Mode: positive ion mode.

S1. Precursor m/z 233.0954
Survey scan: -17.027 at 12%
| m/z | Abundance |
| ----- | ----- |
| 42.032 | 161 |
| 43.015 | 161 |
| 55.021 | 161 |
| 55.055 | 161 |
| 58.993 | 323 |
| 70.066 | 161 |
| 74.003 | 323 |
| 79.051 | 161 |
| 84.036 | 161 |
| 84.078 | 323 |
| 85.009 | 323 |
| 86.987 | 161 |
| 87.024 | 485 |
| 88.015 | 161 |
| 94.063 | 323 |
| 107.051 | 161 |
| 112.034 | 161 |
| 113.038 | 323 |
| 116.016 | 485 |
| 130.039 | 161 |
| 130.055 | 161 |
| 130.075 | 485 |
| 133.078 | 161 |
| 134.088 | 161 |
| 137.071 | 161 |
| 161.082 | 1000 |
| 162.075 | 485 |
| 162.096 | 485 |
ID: Tentative composition C9H17N2O3S+. This scan alone may not settle the call. Eluted at 3.0 min.

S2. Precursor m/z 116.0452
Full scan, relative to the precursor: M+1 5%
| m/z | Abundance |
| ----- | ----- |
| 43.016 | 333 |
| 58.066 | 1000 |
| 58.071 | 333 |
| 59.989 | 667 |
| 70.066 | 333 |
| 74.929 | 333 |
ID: Tentative composition C3H6N3O2+. Possibly formed in the source. Much of the strong signal is not assigned to this ion. Eluted at 3.0 min.

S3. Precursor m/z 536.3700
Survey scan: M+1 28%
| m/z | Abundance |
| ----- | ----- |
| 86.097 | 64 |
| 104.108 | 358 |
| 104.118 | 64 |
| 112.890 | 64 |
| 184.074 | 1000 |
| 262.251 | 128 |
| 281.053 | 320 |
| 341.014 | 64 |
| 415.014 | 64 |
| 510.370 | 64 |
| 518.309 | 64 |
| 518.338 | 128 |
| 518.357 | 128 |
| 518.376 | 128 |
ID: Tentatively the lipid LPC 19:1 (C27H54NO7P, [M+H]+). Estimated probability 0.60. Eluted at 3.0 min.
Peak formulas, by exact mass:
  86.097 = C5H12N+
  262.251 = C18H32N+
  518.357 = C27H53NO6P+ (H2O lost)

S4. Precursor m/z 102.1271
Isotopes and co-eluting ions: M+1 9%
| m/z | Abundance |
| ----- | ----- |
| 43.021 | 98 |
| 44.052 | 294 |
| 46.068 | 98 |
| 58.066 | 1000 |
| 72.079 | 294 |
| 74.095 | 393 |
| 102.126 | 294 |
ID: Tentatively Triethylamine, CCN(CC)CC (C6H15N, [M+H]+). Likely class: Organonitrogen compounds. Estimated probability 0.60. Eluted at 3.0 min.
Peak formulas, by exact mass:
  58.066 = C3H8N+ (C3H8 lost)
  72.079 = C4H10N+ (C2H6 lost)
  74.095 = C4H12N+ (C2H4 lost)
  102.126 = precursor
Chance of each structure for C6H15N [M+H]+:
  Triethylamine, CCN(CC)CC: 0.60
  none of these: 0.40

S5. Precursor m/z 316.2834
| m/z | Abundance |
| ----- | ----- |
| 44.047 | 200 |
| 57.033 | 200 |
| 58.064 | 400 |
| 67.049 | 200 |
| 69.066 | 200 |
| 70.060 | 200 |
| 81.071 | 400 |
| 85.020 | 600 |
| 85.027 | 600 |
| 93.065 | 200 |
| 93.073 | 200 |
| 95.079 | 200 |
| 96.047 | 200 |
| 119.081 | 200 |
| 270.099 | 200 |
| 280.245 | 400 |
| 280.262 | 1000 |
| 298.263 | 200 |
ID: Tentative composition C18H38NO3+. This scan alone may not settle the call. Much of the strong signal is not assigned to this ion. The spectrum may be mixed. Eluted at 3.0 min.

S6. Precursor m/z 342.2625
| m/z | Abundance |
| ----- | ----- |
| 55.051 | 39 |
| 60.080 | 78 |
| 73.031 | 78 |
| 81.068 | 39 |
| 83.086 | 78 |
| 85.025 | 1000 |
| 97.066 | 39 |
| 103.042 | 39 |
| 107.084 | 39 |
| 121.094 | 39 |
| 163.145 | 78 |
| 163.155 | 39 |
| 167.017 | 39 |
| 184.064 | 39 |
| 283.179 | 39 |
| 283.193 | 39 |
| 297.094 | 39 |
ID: Ion formula C19H36NO4+; adduct and structure open. This scan alone may not settle the call. Much of the strong signal is not assigned to this ion. Eluted at 3.0 min.

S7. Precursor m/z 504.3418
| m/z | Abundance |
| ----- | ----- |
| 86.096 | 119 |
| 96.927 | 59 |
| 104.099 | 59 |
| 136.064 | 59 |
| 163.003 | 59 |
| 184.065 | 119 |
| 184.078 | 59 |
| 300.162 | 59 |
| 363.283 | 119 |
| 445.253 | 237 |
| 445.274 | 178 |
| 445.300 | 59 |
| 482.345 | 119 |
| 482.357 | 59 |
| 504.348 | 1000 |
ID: Tentative composition C26H51NO6P+. Another ion of the same compound would help confirm this. Eluted at 3.0 min.

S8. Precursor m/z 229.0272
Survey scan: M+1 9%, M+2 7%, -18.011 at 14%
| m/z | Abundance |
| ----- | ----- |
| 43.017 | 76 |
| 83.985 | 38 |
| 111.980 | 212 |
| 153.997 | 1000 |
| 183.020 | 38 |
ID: Ion formula C8H9N2O4S+; adduct and structure open. This scan alone may not settle the call. Eluted at 3.0 min.

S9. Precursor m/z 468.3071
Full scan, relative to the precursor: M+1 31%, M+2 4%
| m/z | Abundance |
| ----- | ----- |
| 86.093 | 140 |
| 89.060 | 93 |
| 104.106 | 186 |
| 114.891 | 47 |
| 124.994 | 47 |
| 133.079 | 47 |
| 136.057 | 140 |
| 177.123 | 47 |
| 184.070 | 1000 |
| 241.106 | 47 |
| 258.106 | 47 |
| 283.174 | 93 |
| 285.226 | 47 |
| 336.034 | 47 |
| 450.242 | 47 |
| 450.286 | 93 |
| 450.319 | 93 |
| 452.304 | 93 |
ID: Ion formula C22H47NO7P+; adduct and structure open. Eluted at 3.0 min.

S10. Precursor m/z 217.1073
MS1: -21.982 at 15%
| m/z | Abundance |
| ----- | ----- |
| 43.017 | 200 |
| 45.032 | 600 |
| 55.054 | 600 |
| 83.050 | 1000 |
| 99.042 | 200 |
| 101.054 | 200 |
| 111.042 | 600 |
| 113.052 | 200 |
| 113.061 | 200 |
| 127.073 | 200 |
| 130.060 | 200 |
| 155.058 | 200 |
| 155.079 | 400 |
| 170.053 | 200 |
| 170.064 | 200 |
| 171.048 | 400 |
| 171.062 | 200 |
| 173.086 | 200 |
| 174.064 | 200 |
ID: Tentative composition C10H17O5+. Much of the strong signal is not assigned to this ion. Eluted at 3.0 min.

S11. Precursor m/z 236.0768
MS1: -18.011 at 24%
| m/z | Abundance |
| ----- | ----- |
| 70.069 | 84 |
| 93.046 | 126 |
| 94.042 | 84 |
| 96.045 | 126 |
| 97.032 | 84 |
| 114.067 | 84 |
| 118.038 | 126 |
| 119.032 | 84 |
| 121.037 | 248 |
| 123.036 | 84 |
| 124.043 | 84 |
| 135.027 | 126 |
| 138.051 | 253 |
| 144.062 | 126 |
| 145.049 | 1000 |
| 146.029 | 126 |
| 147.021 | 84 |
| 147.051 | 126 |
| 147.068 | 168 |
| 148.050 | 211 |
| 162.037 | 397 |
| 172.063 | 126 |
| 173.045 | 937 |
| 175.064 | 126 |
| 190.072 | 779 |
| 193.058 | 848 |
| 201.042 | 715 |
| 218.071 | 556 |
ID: Tentative composition C9H10N5O3+. This scan alone may not settle the call. Estimated probability 0.88. Eluted at 3.0 min.
Peak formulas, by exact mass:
  96.045 = C5H6NO+
  145.049 = C7H5N4+ (C2H5NO3 lost)
  148.050 = C7H6N3O+ (C2H4N2O2 lost)
  173.045 = C8H5N4O+ (CH5NO2 lost)
  190.072 = C8H8N5O+ (CH2O2 lost)

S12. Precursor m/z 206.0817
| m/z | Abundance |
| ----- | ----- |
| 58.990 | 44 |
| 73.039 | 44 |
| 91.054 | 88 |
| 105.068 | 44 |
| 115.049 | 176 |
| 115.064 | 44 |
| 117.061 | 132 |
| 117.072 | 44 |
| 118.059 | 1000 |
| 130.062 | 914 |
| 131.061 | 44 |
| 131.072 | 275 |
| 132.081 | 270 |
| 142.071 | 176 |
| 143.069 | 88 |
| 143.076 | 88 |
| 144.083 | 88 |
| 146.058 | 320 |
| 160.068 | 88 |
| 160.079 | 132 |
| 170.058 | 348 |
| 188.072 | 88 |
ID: Ion formula C11H12NO3+; adduct and structure open. This scan alone may not settle the call. Eluted at 3.0 min.

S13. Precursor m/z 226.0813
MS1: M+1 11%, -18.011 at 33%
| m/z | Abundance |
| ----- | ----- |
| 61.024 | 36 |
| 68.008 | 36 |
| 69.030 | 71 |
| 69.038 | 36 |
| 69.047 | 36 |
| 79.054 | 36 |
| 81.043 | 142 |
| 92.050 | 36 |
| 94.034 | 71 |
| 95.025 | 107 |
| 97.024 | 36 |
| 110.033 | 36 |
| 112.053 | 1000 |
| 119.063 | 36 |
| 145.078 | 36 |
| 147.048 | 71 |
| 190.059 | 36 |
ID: Ion formula C9H12N3O4+; adduct and structure open. This scan alone may not settle the call. Estimated probability 0.98. Eluted at 3.0 min.
Peak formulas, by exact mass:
  95.025 = C4H3N2O+
Chance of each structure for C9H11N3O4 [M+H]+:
  3'-deoxy-3',4'-didehydro-cytidine, Nc1ccn(C2OC(CO)=CC2O)c(=O)n1: 0.14
  Ancitabine, N=c1ccn2c(n1)OC1C(O)C(CO)OC12: 0.14
  Nc1ccn(C2CC(O)C(C=O)O2)c(=O)n1: 0.10
  none of these: 0.62

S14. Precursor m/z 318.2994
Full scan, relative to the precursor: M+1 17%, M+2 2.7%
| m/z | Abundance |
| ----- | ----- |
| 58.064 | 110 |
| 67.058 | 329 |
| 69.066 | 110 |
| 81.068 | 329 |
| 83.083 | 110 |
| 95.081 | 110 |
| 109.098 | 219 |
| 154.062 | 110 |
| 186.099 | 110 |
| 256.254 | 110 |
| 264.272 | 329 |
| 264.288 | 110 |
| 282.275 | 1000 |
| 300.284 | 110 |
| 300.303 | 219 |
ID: Tentative composition C18H40NO3+. Eluted at 3.0 min.

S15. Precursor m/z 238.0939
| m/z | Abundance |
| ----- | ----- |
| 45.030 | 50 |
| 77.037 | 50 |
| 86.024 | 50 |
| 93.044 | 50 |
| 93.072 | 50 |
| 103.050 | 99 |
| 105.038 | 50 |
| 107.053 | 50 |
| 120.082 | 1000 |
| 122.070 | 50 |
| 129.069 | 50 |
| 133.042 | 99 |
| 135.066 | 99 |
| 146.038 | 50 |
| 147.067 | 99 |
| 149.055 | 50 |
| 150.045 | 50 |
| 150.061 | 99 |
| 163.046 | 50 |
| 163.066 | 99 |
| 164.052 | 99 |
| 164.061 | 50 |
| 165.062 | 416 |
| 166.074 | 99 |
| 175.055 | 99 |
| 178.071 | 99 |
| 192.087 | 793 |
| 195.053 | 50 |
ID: Tentatively Sepiapterin, CC(O)C(=O)C1=Nc2c([nH]c(N)nc2=O)NC1 (C9H11N5O3, [M+H]+). Estimated probability 0.56. Eluted at 3.0 min.
Peak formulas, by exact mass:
  86.024 = C3H4NO2+
  93.044 = C5H5N2+
  103.050 = C3H7N2O2+
  122.070 = C6H8N3+
  135.066 = C6H7N4+
  147.067 = C7H7N4+ (C2H5NO3 lost)
  178.071 = C7H8N5O+ (C2H4O2 lost)
  192.087 = C8H10N5O+ (CH2O2 lost)
Chance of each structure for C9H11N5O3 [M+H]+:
  Sepiapterin, CC(O)C(=O)C1=Nc2c([nH]c(N)nc2=O)NC1: 0.56
  none of these: 0.44

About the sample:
Species: Homo sapiens
MS platform: ABI Sciex 6600 TripleTOF
Material: Cultured cells
Strain: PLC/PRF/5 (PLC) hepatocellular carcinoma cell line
Genotype: circLARP2 knockout
Sample: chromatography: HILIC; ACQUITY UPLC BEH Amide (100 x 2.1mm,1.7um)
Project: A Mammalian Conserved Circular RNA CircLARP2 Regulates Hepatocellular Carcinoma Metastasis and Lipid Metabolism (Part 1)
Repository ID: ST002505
